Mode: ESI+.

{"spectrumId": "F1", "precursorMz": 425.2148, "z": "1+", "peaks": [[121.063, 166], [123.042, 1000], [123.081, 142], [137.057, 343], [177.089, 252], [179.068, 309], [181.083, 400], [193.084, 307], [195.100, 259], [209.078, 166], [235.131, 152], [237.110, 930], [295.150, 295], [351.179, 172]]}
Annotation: Not annotated. tR 9.3 min.

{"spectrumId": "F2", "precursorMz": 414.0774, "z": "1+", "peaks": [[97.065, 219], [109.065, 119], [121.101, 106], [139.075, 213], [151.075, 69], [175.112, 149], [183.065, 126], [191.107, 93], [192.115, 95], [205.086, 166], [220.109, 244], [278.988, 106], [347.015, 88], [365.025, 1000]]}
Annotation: By mass alone: 121.101 C9H13+, 109.065 C7H9O+, 97.065 C6H9O+. Formula candidates: C18H21ClNO6S+ (100% of fragment height). tR 9.1 min.

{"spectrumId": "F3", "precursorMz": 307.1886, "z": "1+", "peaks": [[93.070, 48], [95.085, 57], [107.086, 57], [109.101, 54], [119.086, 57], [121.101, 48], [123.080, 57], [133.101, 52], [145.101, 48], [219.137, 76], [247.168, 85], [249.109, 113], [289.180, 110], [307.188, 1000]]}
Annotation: Tentative composition C16H28NaO4+. The call may need more than this one scan. Confidence 0.53. tR 9.3 min.
Peaks: 307.188: C16H28NaO4+ (precursor); 249.109: C12H18NaO4+ (C4H10 lost); 247.168: C14H24NaO2+ (C2H4O2 lost); 219.137: C14H19O2+ (C2H9NaO2 lost); 145.101: C11H13+ (C5H15NaO4 lost); 133.101: C10H13+ (C6H15NaO4 lost); 121.101: C9H13+ (C7H15NaO4 lost); 119.086: C9H11+ (C7H17NaO4 lost); 109.101: C8H13+ (C8H15NaO4 lost); 107.086: C8H11+; 95.085: C7H11+; 93.070: C7H9+

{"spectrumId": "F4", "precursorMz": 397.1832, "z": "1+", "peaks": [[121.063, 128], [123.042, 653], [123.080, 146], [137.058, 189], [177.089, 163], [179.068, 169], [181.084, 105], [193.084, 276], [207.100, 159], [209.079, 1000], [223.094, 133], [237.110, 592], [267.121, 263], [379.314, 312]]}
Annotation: Ion C18H30NaO8+, likely [M+Na]+ of C18H30O8; structure open. Confidence 0.88. tR 9.4 min.
Peaks: 267.121: C12H20NaO5+ (C6H10O3 lost); 237.110: C11H18NaO4+ (C7H12O4 lost); 223.094: C10H16NaO4+ (C8H14O4 lost); 209.079: C9H14NaO4+ (C9H16O4 lost); 207.100: C10H16NaO3+ (C8H14O5 lost); 193.084: C9H14NaO3+; 181.084: C8H14NaO3+; 179.068: C8H12NaO3+; 177.089: C9H14NaO2+; 137.058: C6H10NaO2+; 123.042: C5H8NaO2+; 121.063: C6H10NaO+

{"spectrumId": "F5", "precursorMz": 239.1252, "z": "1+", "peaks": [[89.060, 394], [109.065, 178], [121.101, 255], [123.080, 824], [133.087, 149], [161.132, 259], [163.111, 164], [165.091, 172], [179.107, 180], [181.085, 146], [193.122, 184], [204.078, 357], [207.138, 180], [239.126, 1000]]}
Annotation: Ion C11H20NaO4+, likely [M+Na]+ of C11H20O4; structure open. A better scan would help confirm this. Confidence 0.84. tR 9.3 min.
Peaks: 239.126: C11H20NaO4+ (precursor); 179.107: C11H15O2+ (H5NaO2 lost); 165.091: C10H13O2+ (CH7NaO2 lost); 163.111: C11H15O+ (H5NaO3 lost); 133.087: C6H13O3+ (C5H7NaO lost); 121.101: C9H13+ (C2H7NaO4 lost); 109.065: C7H9O+ (C4H11NaO3 lost); 89.060: C4H9O2+ (C7H11NaO2 lost)

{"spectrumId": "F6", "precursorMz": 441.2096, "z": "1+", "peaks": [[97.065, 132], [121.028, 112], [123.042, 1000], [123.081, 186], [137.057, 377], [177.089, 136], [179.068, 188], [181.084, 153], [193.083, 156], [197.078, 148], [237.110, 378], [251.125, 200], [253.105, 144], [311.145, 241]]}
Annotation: Ion C20H34NaO9+, likely [M+Na]+ of C20H34O9; structure open. Confidence 0.84. tR 9.2 min.
Peaks: 253.105: C11H18NaO5+ (C9H16O4 lost); 251.125: C12H20NaO4+ (C8H14O5 lost); 237.110: C11H18NaO4+; 197.078: C8H14NaO4+; 193.083: C9H14NaO3+; 181.084: C8H14NaO3+; 179.068: C8H12NaO3+; 177.089: C9H14NaO2+; 137.057: C6H10NaO2+; 123.042: C5H8NaO2+; 121.028: C7H5O2+; 97.065: C6H9O+

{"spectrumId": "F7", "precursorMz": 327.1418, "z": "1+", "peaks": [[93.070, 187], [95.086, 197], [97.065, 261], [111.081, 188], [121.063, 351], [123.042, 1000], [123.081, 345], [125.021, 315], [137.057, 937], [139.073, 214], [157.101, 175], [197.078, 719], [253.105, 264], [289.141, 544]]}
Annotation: Tentative composition C14H24NaO7+. Confidence 0.62. tR 9.2 min.
Peaks: 253.105: C11H18NaO5+ (C3H6O2 lost); 197.078: C8H14NaO4+ (C6H10O3 lost); 157.101: C12H13+ (C2H11NaO7 lost); 139.073: C6H12NaO2+ (C8H12O5 lost); 137.057: C6H10NaO2+ (C8H14O5 lost); 125.021: C4H6NaO3+; 123.042: C5H8NaO2+; 121.063: C6H10NaO+; 111.081: C7H11O+; 97.065: C6H9O+; 95.086: C7H11+; 93.070: C7H9+

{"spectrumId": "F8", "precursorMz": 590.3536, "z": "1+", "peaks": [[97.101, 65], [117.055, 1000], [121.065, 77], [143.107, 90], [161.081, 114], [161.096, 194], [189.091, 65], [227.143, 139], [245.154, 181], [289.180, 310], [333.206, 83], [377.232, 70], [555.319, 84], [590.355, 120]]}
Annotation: Ion C29H52NO11+, likely [M+NH4]+ of C29H48O11; structure open. Confidence 0.87. tR 9.2 min.
Peaks: 590.355: C29H52NO11+ (precursor); 555.319: C29H47O10+ (H2O + NH3 lost); 289.180: C18H25O3+; 245.154: C16H21O2+; 227.143: C16H19O+; 189.091: C12H13O2+; 161.096: C11H13O+; 161.081: C7H13O4+; 143.107: C8H15O2+; 121.065: C8H9O+; 117.055: C5H9O3+; 97.101: C7H13+

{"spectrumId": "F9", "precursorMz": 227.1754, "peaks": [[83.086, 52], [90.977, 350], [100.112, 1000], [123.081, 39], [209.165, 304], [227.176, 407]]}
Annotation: Ion C12H23N2O2+, likely [M+H]+ of C12H22N2O2; structure open. Confidence 0.85. tR 9.4 min.
Chance of each structure for C12H22N2O2 [M+H]+: 1,8-diazacyclotetradecane-2,7-dione, O=C1CCCCC(=O)NCCCCCCN1: 0.49; none of these: 0.51
Peaks: 227.176: C12H23N2O2+ (precursor); 209.165: C12H21N2O+ (H2O lost); 100.112: C6H14N+ (C6H9NO2 lost); 83.086: C6H11+ (C6H12N2O2 lost)

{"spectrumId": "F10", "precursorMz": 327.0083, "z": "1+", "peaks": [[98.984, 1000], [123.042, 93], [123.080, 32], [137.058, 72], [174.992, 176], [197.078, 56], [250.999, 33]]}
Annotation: Tentative composition C9H19Cl3O4P+. Confidence 0.80. tR 9.4 min.
Chance of each structure for C9H18Cl3O4P [M+H]+: Tris(2-chloropropyl) phosphate, CC(Cl)COP(=O)(OCC(C)Cl)OCC(C)Cl: 0.36; Tris(1-chloro-2-propyl)phosphate, CC(CCl)OP(=O)(OC(C)CCl)OC(C)CCl: 0.17; bis(1-chloropropan-2-yl) 2-chloropropyl phosphate, CC(Cl)COP(=O)(OC(C)CCl)OC(C)CCl: 0.06; 1-chloropropan-2-yl bis(2-chloropropyl) phosphate, CC(Cl)COP(=O)(OCC(C)Cl)OC(C)CCl: 0.04; Tris(3-chloropropyl) phosphate, O=P(OCCCCl)(OCCCCl)OCCCCl: 0.04; none of these: 0.33

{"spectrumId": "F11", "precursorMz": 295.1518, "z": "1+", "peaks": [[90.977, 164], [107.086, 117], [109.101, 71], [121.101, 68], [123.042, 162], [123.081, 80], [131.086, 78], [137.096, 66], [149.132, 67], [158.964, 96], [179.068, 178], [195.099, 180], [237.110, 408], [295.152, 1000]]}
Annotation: Tentative composition C14H24NaO5+. Confidence 0.54. tR 9.2 min.
Peaks: 295.152: C14H24NaO5+ (precursor); 237.110: C11H18NaO4+ (C3H6O lost); 195.099: C9H16NaO3+ (C5H8O2 lost); 179.068: C8H12NaO3+ (C6H12O2 lost); 149.132: C11H17+ (C3H7NaO5 lost); 137.096: C9H13O+ (C5H11NaO4 lost); 131.086: C10H11+ (C4H13NaO5 lost); 123.042: C5H8NaO2+ (C9H16O3 lost); 121.101: C9H13+ (C5H11NaO5 lost); 109.101: C8H13+ (C6H11NaO5 lost); 107.086: C8H11+ (C6H13NaO5 lost)

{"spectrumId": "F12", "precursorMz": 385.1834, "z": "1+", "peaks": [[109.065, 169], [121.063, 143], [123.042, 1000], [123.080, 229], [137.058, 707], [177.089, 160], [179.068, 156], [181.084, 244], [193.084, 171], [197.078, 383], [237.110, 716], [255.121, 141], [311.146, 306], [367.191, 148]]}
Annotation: Tentative composition C17H30NaO8+. Confidence 0.62. tR 9.2 min.
Peaks: 311.146: C14H24NaO6+ (C3H6O2 lost); 255.121: C11H20NaO5+ (C6H10O3 lost); 237.110: C11H18NaO4+ (C6H12O4 lost); 197.078: C8H14NaO4+ (C9H16O4 lost); 193.084: C9H14NaO3+ (C8H16O5 lost); 181.084: C8H14NaO3+; 179.068: C8H12NaO3+; 177.089: C9H14NaO2+; 137.058: C6H10NaO2+; 123.042: C5H8NaO2+; 121.063: C6H10NaO+; 109.065: C7H9O+

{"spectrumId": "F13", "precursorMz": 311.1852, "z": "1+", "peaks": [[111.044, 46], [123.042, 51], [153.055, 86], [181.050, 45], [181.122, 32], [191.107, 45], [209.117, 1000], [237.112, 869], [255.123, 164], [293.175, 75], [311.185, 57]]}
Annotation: Ion C17H27O5+, likely [M+H]+ of C17H26O5; structure open. Confidence 0.83. tR 9.3 min.
Peaks: 311.185: C17H27O5+ (precursor); 293.175: C17H25O4+ (H2O lost); 255.123: C13H19O5+ (C4H8 lost); 237.112: C13H17O4+ (C4H10O lost); 209.117: C12H17O3+ (C5H10O2 lost); 191.107: C12H15O2+ (C5H12O3 lost); 181.050: C9H9O4+ (C8H18O lost); 153.055: C8H9O3+ (C9H18O2 lost); 111.044: C6H7O2+

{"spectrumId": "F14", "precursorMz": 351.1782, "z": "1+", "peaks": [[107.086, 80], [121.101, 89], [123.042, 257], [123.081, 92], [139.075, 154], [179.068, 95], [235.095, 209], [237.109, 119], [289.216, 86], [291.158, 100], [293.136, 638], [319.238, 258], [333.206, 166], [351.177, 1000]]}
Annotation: Tentative composition C17H28NaO6+. Confidence 0.56. tR 9.3 min.
Peaks: 351.177: C17H28NaO6+ (precursor); 293.136: C14H22NaO5+ (C3H6O lost); 291.158: C15H24NaO4+ (C2H4O2 lost); 237.109: C11H18NaO4+ (C6H10O2 lost); 235.095: C11H16NaO4+ (C6H12O2 lost); 179.068: C8H12NaO3+ (C9H16O3 lost); 139.075: C8H11O2+; 123.042: C5H8NaO2+; 121.101: C9H13+; 107.086: C8H11+

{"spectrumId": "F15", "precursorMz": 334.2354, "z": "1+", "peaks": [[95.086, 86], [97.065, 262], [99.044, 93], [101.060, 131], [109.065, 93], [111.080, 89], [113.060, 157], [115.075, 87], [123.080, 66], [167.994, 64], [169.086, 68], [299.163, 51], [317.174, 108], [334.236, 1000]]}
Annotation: By mass alone: 115.075 C6H11O2+, 113.060 C6H9O2+, 111.080 C7H11O+, 109.065 C7H9O+, 101.060 C5H9O2+, 99.044 C5H7O2+, 97.065 C6H9O+, 95.086 C7H11+. tR 9.2 min.

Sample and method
Source given for the study: environmental samples
Acquired on: Q Exactive
Setting: dark incubation experiment
Extract: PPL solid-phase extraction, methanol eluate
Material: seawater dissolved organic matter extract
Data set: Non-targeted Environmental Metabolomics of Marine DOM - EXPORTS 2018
